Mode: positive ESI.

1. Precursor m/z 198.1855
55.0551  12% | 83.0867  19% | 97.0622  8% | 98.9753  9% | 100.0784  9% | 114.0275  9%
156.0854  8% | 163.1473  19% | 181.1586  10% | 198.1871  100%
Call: Neutral losses: NH3 to 181.1586, H2O + NH3 to 163.1473. Fragments with one fitting formula: 55.0551 C4H7+. No formula scored well. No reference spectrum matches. RT = 182 s

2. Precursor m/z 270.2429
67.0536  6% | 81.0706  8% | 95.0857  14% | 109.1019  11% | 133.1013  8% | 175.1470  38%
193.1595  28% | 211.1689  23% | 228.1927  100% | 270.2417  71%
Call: Ion formula C16H32NO2+; adduct and structure open. RT = 182 s

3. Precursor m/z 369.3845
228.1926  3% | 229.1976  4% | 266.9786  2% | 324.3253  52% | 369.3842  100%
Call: Ion C23H49N2O+, likely [M+H]+ of C23H48N2O; structure open. This scan alone may not settle the call. RT = 182 s.
Assigned peaks: 324.3253 C21H42NO+ (loss of C2H7N); 369.3842 C23H49N2O+ (precursor)
Possible structures for C23H48N2O [M+H]+ (probability): Stearamidopropyl dimethylamine, CCCCCCCCCCCCCCCCCC(=O)NCCCN(C)C (37%); N-[4-(dimethylamino)butyl]heptadecanamide, CCCCCCCCCCCCCCCCC(=O)NCCCCN(C)C (6%); N-[3-(dimethylamino)propyl]-16-methylheptadecanamide, CC(C)CCCCCCCCCCCCCCC(=O)NCCCN(C)C (4%); other (53%)

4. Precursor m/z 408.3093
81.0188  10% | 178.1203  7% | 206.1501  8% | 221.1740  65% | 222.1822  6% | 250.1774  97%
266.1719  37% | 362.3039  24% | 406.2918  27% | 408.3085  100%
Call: Ion formula probably C24H42NO4+. This scan alone may not settle the call. RT = 183 s

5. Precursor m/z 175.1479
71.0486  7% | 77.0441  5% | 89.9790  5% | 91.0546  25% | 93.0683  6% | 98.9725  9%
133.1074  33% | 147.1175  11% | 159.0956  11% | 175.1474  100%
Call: Ion formula C13H19+; adduct and structure open. Possibly formed in the source. RT = 184 s

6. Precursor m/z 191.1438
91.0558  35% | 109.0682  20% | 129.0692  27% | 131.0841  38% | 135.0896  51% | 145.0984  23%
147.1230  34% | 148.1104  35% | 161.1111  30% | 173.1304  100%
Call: No formula scored well. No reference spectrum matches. RT = 184 s

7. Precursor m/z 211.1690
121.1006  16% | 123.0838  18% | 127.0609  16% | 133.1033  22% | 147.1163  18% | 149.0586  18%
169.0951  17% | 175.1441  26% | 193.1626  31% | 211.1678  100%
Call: Fragments with one fitting formula: 121.1006 C9H13+. No formula scored well. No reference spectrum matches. RT = 185 s

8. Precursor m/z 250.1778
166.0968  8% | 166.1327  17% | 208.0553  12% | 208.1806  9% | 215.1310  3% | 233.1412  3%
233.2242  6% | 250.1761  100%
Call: [M+Na]+ of C13H25NO2; a weak lead is 13-aminotridec-8-enoic acid, NCCCCC=CCCCCCCC(=O)O or something close to it. Class: Fatty Acyls. This ion alone may not settle the call. RT = 185 s

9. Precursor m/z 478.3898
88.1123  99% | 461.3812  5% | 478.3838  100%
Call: Fragments with one fitting formula: 88.1123 C5H14N+. Tentative formulas, best first: C29H52NO4+ (49% of fragment height). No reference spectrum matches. RT = 186 s

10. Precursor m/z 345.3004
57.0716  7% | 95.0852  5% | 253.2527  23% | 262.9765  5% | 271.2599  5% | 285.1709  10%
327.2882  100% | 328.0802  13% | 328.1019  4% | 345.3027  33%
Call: Tentatively the lipid MG 17:0 (C20H40O4, [M+H]+). This scan alone may not settle the call. RT = 187 s.
Assigned peaks: 95.0852 C7H11+; 253.2527 C17H33O+ (loss of C3H8O3); 327.2882 C20H39O3+ (loss of H2O); 345.3027 C20H41O4+ (precursor)

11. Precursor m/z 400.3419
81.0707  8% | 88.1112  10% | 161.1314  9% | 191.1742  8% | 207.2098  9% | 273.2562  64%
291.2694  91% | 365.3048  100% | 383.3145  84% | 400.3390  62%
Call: Neutral losses: NH3 to 383.3145, H2O + NH3 to 365.3048. Tentative formulas, best first: C23H46NO4+ (72% of fragment height). Assuming C23H46NO4+: assigned ions: 383.3145 C23H43O4+, 365.3048 C23H41O3+, 291.2694 C20H35O+, 273.2562 C20H33+, 207.2098 C15H27+, 81.0707 C6H9+. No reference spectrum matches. RT = 187 s

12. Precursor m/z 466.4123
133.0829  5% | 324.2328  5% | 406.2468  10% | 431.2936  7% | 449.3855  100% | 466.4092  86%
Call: [M+NH4]+ of C25H52O6; a weak lead is CCCCCCCCCCCCCCCOCCOCCOCCOCCOCCO or something close to it. Class: Organooxygen compounds. RT = 188 s.
Assigned peaks: 449.3855 C25H53O6+ (loss of NH3); 466.4092 C25H56NO6+ (precursor)
Possible structures for C25H52O6 [M+NH4]+ (probability): CCCCCCCCCCCCCCCOCCOCCOCCOCCOCCO (50%); other (50%)

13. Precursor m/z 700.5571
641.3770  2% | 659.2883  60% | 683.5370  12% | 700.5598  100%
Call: Ion formula probably C36H78NO11+. RT = 191 s

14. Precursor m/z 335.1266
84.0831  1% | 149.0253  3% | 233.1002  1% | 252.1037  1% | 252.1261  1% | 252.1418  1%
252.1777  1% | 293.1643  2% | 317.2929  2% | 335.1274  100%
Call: Ion formula probably C19H20NaO4+. This scan alone may not settle the call. RT = 192 s

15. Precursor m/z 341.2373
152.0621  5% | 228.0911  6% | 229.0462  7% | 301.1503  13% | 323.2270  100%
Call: Reads as calcium adduct ion (CaC18H37O3+). RT = 195 s

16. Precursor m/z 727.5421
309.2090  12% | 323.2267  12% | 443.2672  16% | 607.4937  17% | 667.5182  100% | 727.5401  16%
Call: Neutral losses: C2H4O2 to 667.5182. Tentative formulas, best first: C38H81O8P2+ (88% of fragment height); C40H76N2O7P+ (88% of fragment height). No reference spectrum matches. RT = 196 s

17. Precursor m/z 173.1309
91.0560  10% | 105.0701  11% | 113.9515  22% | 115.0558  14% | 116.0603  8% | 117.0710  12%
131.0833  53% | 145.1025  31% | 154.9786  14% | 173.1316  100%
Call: Neutral losses: C3H6 to 131.0833. Fragments with one fitting formula: 105.0701 C8H9+. No formula scored well. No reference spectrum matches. RT = 197 s

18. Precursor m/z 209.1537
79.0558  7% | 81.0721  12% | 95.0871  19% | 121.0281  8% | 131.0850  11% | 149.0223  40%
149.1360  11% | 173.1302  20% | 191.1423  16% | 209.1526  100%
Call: Ion formula C13H21O2+; adduct and structure open. This ion alone may not settle the call. RT = 197 s

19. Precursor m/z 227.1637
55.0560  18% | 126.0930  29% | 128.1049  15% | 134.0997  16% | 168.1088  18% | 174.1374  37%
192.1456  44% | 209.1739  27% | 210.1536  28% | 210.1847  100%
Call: No formula scored well. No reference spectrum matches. RT = 197 s

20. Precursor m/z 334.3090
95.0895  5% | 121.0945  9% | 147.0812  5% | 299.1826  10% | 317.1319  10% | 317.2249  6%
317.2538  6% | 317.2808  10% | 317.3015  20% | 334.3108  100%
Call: Neutral losses: NH3 to 317.2808. No formula scored well. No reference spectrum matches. RT = 198 s

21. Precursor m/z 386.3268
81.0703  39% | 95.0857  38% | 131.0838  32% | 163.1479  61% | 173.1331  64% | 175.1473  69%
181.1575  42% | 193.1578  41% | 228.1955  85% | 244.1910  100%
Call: Ion formula probably C22H44NO4+. This ion alone may not settle the call. RT = 198 s.
Assigned peaks: 81.0703 C6H9+; 95.0857 C7H11+; 163.1479 C12H19+; 173.1331 C13H17+; 175.1473 C13H19+; 193.1578 C13H21O+; 228.1955 C13H26NO2+; 244.1910 C13H26NO3+

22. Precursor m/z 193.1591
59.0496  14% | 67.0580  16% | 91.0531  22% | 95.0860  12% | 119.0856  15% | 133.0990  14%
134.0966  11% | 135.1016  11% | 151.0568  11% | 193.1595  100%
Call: Ion formula probably C13H21O+. RT = 200 s

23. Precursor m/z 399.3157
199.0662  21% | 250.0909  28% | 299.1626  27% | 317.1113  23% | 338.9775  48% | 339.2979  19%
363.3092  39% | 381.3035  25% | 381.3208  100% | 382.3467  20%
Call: Neutral losses: H2O to 381.3035. No formula scored well. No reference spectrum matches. RT = 200 s

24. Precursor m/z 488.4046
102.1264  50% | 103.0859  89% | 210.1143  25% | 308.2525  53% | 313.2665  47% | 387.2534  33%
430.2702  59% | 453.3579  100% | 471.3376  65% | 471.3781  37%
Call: Neutral losses: NH3 to 471.3781. Fragments with one fitting formula: 103.0859 C4H11N2O+. No formula scored well. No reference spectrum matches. RT = 201 s

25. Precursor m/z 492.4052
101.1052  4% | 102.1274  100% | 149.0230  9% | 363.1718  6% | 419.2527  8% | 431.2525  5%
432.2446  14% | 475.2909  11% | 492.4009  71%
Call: Fragments with one fitting formula: 102.1274 C6H16N+. Tentative formulas, best first: C30H54NO4+ (28% of fragment height). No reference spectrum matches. RT = 206 s

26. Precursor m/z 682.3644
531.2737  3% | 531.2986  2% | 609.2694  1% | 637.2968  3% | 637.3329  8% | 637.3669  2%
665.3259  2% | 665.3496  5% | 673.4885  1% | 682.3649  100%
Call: No formula scored well. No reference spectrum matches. RT = 206 s

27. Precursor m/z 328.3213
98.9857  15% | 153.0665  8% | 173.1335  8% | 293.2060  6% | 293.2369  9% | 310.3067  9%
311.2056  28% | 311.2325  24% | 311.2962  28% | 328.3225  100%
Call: Ion formula C20H42NO2+; adduct and structure open. RT = 207 s

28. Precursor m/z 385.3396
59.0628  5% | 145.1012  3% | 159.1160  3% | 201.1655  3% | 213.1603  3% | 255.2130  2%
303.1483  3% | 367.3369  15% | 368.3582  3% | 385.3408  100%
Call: Fragments with one fitting formula: 159.1160 C12H15+, 145.1012 C11H13+. No formula scored well. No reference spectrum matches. RT = 210 s

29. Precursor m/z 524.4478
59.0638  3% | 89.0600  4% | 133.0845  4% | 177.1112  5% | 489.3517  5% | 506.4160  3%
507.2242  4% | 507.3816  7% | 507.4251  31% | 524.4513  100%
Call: Fragments with one fitting formula: 89.0600 C4H9O2+. No formula scored well. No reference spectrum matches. RT = 213 s

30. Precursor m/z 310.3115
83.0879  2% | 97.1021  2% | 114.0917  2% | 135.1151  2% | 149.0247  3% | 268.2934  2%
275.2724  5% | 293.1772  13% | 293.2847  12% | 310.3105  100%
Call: Ion formula probably C20H40NO+. RT = 215 s

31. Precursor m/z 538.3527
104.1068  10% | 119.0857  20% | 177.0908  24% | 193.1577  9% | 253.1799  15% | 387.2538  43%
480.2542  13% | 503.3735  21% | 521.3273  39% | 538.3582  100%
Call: Tentative formulas, best first: C33H48NO5+ (67% of fragment height). Assuming C33H48NO5+: fragments: 521.3273 C33H45O5+, 387.2538 C24H35O4+, 253.1799 C15H25O3+, 193.1577 C13H21O+, 177.0908 C11H13O2+, 119.0857 C9H11+. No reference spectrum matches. RT = 218 s

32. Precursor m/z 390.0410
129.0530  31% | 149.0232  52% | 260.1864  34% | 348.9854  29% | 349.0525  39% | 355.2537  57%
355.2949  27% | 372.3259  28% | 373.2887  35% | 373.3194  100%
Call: No formula scored well. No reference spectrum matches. RT = 221 s

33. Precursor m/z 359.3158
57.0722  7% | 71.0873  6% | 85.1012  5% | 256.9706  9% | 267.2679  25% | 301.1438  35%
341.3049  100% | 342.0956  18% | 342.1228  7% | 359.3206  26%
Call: Tentatively the lipid MG 18:0 (C21H42O4, [M+H]+). This scan alone may not settle the call. RT = 223 s.
Assigned peaks: 85.1012 C6H13+; 267.2679 C18H35O+ (loss of C3H8O3); 341.3049 C21H41O3+ (loss of H2O)

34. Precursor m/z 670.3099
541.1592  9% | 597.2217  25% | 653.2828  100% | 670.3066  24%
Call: Neutral losses: NH3 to 653.2828. No formula scored well. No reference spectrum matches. RT = 223 s

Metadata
Organism: Homo sapiens
Study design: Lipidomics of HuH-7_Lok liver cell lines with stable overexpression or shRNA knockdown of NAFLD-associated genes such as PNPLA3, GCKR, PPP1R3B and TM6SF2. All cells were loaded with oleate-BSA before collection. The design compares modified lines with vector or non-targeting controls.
Sample metadata: strain: HuH-7_Lok; treatment: BSA-oleate; genotype: PNPLA3 wild type overexpression; dose: 200 µM oleate for 24 h; material: HuH-7_Lok liver cell line cells; medium: delipidated serum DMEM
Study: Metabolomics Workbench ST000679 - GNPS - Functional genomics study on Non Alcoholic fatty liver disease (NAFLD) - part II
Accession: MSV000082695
